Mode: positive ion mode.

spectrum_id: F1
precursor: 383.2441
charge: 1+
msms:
  89.060: 1000  # C4H9O2+
  327.182: 846  # C14H31O6S+
  265.146: 692  # C12H25O4S+
  383.245: 581  # C18H39O6S+ (precursor)
  271.120: 391  # C10H23O6S+
  57.070: 299  # C4H9+
  209.083: 280  # C8H17O4S+
  227.094: 256  # C8H19O5S+
  283.156: 242  # C12H27O5S+
  101.096: 239  # C6H13O+
  121.031: 224  # C4H9O2S+
  309.172: 189  # C14H29O5S+
  165.057: 167  # C6H13O3S+
  55.055: 161  # C4H7+
  253.109: 158  # C10H21O5S+
  145.121: 147  # C8H17O2+
  77.006: 119  # C2H5OS+
  103.021: 110  # C4H7OS+
Interpretation: Best ion formula, uncertain: C18H39O6S+. (p = 0.59). Retention 939 s.

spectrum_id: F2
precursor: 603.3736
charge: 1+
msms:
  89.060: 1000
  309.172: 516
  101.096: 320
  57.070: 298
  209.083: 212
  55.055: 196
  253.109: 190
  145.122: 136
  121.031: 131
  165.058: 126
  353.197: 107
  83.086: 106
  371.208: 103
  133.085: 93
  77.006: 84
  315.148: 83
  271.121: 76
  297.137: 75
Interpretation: By mass alone: 101.096 C6H13O+, 89.060 C4H9O2+, 83.086 C6H11+, 57.070 C4H9+, 55.055 C4H7+. Retention 939 s.

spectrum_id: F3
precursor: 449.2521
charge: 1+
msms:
  449.253: 1000  # C20H42NaO7S+ (precursor)
  305.138: 681  # C12H26NaO5S+
  255.156: 451  # C12H24NaO4+
  304.130: 217
  305.171: 40
  393.083: 30
  304.099: 25
  154.006: 24
  217.087: 24
  372.904: 21
  278.791: 21
  58.052: 21
  238.182: 20
Interpretation: Ion C20H42NaO7S+, likely [M+Na]+ of C20H42O7S; structure open. (p = 0.78). Retention 939 s.
Candidates for C20H42O7S [M+Na]+, with the chance of each: CCCCOCCOCCOCCOCCS(=O)CCOCCOCCCC (in silico) 15% | none of these 85%

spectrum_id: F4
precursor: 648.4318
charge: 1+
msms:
  89.060: 1000  # C4H9O2+
  309.172: 794  # C20H23NO2+•
  101.096: 385  # C6H13O+
  603.373: 279  # C31H55O11+
  57.070: 269  # C4H9+
  353.197: 241  # C19H29O6+
  55.055: 231  # C4H7+
  145.122: 227  # C8H17O2+
  209.083: 215  # C14H11NO+•
  253.109: 213  # C16H15NO2+•
  121.031: 139
  371.208: 127
  547.309: 122  # C27H47O11+
  415.236: 117
  310.175: 108
  133.086: 105  # C6H13O3+
  83.086: 104  # C6H11+
  397.223: 95
Interpretation: Best ion formula, uncertain: C33H62NO11+. This spectrum alone may not be enough to confirm it. (p = 0.60). Retention 939 s.

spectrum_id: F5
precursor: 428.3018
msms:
  383.244: 1000  # C18H39O6S+
  89.060: 758  # C4H9O2+
  327.182: 518  # C14H31O6S+
  265.146: 485
  266.148: 340
  101.096: 207  # C6H13O+
  372.211: 207
  57.070: 189  # C4H9+
  309.171: 181
  145.122: 159  # C8H17O2+
  121.031: 157  # C4H9O2S+
  209.083: 154
  90.063: 140
  283.154: 127
  271.119: 127  # C10H23O6S+
  55.055: 112  # C4H7+
  77.006: 104  # C2H5OS+
  165.057: 101  # C6H13O3S+
Interpretation: Ion C20H46NO6S+, likely [M+NH4]+ of C20H42O6S; structure open. (p = 0.81). Retention 939 s.
Candidates for C20H42O6S [M+NH4]+, with the chance of each: CCCCCCOCCOCCS(=O)CCOCCOCCOCCCC (in silico) 11% | none of these 89%

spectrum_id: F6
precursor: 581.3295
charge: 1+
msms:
  343.207: 1000  # C16H32NaO6+
  581.330: 880  # C26H54NaO10S+ (precursor)
  393.190: 765  # C16H34NaO7S+
  392.182: 365
  183.098: 70  # C8H16NaO3+
  227.124: 44  # C10H20NaO4+
  111.042: 40
  261.112: 36
  299.181: 32
  199.092: 31
  271.150: 29
  260.103: 26
  155.068: 25
Interpretation: Best ion formula, uncertain: C26H54NaO10S+. This ion alone may not settle the call. (p = 0.69). Retention 940 s.

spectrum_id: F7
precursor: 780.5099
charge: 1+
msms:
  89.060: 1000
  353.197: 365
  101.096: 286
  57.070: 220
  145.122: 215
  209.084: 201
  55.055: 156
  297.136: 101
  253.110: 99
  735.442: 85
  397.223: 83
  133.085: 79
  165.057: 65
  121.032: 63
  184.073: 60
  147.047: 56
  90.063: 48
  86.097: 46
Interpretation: By mass alone: 145.122 C8H17O2+, 101.096 C6H13O+, 89.060 C4H9O2+, 57.070 C4H9+, 55.055 C4H7+. Retention 940 s.

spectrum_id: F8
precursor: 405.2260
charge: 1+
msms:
  405.226: 1000  # C18H38NaO6S+ (precursor)
  261.112: 572  # C10H22NaO4S+
  211.129: 228  # C10H20NaO3+
  260.104: 167
  217.086: 144
  67.898: 33
  285.126: 30
  326.861: 25
  216.077: 24
  326.899: 23
  325.090: 23
  199.127: 22
Interpretation: Best ion formula, uncertain: C18H38NaO6S+. (p = 0.52). Retention 941 s.
Candidates for C18H38O6S [M+Na]+, with the chance of each: CCCCOCCOCCOCCS(=O)CCOCCOCCCC (in silico) 16% | none of these 84%

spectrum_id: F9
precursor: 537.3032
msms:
  537.305: 1000  # C24H50NaO9S+ (precursor)
  299.182: 897  # C14H28NaO5+
  349.164: 746  # C14H30NaO6S+
  348.156: 360
  261.112: 113
  183.098: 75  # C8H16NaO3+
  111.042: 43  # C4H8NaO2+
  255.156: 40  # C12H24NaO4+
  155.067: 28
  305.140: 27
  67.898: 27
  139.072: 25
  212.137: 23
  290.929: 19
Interpretation: Best ion formula, uncertain: C24H50NaO9S+. This ion alone may not settle the call. (p = 0.69). Retention 941 s.

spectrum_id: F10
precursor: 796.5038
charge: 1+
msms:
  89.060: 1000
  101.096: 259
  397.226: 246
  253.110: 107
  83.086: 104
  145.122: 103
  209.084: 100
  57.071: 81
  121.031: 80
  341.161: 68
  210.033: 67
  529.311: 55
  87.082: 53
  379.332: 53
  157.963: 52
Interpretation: By mass alone: 145.122 C8H17O2+, 101.096 C6H13O+, 89.060 C4H9O2+, 83.086 C6H11+, 57.071 C4H9+. Retention 942 s.

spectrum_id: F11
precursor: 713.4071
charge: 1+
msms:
  431.260: 1000  # C20H40NaO8+
  713.407: 857  # C32H66NaO13S+ (precursor)
  481.241: 766  # C20H42NaO9S+
  387.233: 333
  480.234: 307
  437.217: 192  # C18H38NaO8S+
  349.163: 101
  299.183: 89
  305.138: 88
  343.210: 81
  155.067: 74  # C6H12NaO3+
  267.983: 55
  271.149: 53
  199.092: 52
  100.881: 44
Interpretation: Best ion formula, uncertain: C32H66NaO13S+. This ion alone may not settle the call. (p = 0.54). Retention 942 s.

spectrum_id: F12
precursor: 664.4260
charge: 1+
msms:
  89.060: 1000  # C4H9O2+
  647.400: 421  # C30H63O12S+
  353.197: 388  # C16H33O6S+
  101.096: 339  # C6H13O+
  397.222: 269
  145.122: 243  # C8H17O2+
  209.084: 235  # C8H17O4S+
  57.070: 212  # C4H9+
  253.110: 209  # C10H21O5S+
  441.252: 172
  55.055: 168  # C4H7+
  297.136: 160  # C12H25O6S+
  165.057: 138  # C6H13O3S+
  485.275: 126
  133.086: 101  # C6H13O3+
  591.337: 100  # C26H55O12S+
  83.086: 85  # C6H11+
  547.311: 83  # C24H51O11S+
Interpretation: Best ion formula, uncertain: C30H66NO12S+. (p = 0.52). Retention 943 s.

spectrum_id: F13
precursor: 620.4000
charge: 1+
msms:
  89.060: 1000  # C4H9O2+
  603.375: 599  # C28H59O11S+
  353.198: 523
  101.096: 365  # C6H13O+
  145.122: 320  # C8H17O2+
  547.313: 269  # C24H51O11S+
  441.249: 267
  57.070: 245  # C4H9+
  397.225: 229
  209.084: 227  # C8H17O4S+
  253.109: 221  # C10H21O5S+
  55.055: 206  # C4H7+
  297.136: 179  # C12H25O6S+
  309.172: 176  # C14H29O5S+
  503.283: 148
  341.162: 131  # C14H29O7S+
  121.032: 129  # C4H9O2S+
  133.086: 128  # C6H13O3+
Interpretation: Ion C28H62NO11S+, likely [M+NH4]+ of C28H58O11S; structure open. This scan alone may not settle the call. (p = 0.71). Retention 943 s.

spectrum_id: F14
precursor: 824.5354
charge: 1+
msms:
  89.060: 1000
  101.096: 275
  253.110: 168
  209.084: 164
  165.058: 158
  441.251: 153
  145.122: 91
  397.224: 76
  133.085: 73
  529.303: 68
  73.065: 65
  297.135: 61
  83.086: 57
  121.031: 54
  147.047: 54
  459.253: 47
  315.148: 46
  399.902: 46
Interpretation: By mass alone: 145.122 C8H17O2+, 101.096 C6H13O+, 89.060 C4H9O2+, 83.086 C6H11+, 73.065 C4H9O+. Retention 943 s.

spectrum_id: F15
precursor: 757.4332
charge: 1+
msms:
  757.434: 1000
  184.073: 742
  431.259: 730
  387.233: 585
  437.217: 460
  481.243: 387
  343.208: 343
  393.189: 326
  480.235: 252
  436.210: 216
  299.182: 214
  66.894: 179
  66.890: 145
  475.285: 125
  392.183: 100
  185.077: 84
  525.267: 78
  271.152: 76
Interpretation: No confident match or formula. Retention 943 s.

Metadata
Organism: Olleya marilimosa
Acquired on: Q Exactive Plus
Preparation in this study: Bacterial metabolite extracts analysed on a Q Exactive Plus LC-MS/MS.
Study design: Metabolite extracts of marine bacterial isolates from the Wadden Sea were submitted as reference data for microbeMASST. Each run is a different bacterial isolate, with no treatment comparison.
Setting: Wadden Sea isolate
Material: bacterial metabolite extract
Study: microbeMASST submission MPI Bremen
Tags: Bacteria, Metabolite extract
Repository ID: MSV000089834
